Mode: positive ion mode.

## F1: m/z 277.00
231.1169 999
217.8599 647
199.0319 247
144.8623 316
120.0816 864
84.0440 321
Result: Reads as inorganic or metal-containing ion. A better scan would help confirm this. (p = 0.78). It comes off at 359 s.

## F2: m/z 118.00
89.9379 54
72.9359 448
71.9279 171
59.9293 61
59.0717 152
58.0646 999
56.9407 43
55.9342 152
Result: Reads as inorganic or metal-containing ion. (p = 0.80). It comes off at 359 s.

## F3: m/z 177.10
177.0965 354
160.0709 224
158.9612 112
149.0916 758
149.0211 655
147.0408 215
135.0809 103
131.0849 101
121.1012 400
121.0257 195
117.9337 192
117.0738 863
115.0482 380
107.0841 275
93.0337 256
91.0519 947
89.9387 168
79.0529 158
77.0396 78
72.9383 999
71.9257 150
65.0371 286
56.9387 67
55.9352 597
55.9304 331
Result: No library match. Formula: undetermined. It comes off at 359 s.

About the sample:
Sample origin: Mus musculus
Instrument: ABI Sciex 5600 TripleTOF
This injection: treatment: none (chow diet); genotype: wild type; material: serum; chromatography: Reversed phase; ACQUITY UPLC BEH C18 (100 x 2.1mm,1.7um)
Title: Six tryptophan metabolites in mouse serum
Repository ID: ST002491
